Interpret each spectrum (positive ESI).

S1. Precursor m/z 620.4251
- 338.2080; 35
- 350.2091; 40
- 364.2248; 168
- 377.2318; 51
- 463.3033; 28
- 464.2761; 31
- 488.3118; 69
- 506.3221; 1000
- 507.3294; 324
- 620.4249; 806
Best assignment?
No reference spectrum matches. Candidate ion formulas, none certain: C39H58NO5+ 0.28. Retention 414 s.

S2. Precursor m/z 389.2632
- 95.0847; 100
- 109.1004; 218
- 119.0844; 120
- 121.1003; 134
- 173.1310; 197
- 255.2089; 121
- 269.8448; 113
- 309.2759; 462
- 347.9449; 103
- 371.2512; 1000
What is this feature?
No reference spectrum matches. Candidate ion formulas, none certain: C22H38NaO4+ 0.55. The first would be C22H38O4 as [M+Na]+. If C22H38NaO4+: fragments: 371.2512 C22H36NaO3+, 255.2089 C19H27+, 173.1310 C13H17+, 121.1003 C9H13+, 119.0844 C9H11+, 109.1004 C8H13+, 95.0847 C7H11+. Retention 342 s.

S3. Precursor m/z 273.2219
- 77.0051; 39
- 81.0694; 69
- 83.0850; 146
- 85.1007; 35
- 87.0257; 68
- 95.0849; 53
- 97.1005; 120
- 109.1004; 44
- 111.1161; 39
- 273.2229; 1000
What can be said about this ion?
C16H33OS+; most likely C16H32OS as [M+H]+. No structure assigned. Retention 346 s.
Peak formulas, by exact mass: 273.2229 C16H33OS+ (precursor) | 111.1161 C8H15+ | 109.1004 C8H13+ | 97.1005 C7H13+ | 95.0849 C7H11+ | 87.0257 C4H7S+ | 85.1007 C6H13+ | 83.0850 C6H11+ | 81.0694 C6H9+ | 77.0051 C2H5OS+

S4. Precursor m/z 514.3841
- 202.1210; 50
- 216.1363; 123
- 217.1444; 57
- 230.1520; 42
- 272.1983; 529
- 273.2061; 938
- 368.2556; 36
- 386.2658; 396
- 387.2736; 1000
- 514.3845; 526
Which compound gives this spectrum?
Tentative composition C32H52NO4+. This scan alone may not settle the call. Retention 432 s.
Peak formulas, by exact mass: 514.3845 C32H52NO4+ (precursor) | 387.2736 C24H37NO3+• | 386.2658 C24H36NO3+ | 273.2061 C18H27NO+• | 272.1983 C18H26NO+ | 230.1520 C15H20NO+ | 216.1363 C14H18NO+ | 202.1210 C13H16NO+

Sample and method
Organism: Homo sapiens
Instrument: Q Exactive
Sample metadata: clinical group: no disease reported; extract: methanol-water (1:1); method: C18 reverse phase, ESI positive, Q Exactive; material: tooth powder
Dataset: phase2 1000 teeth
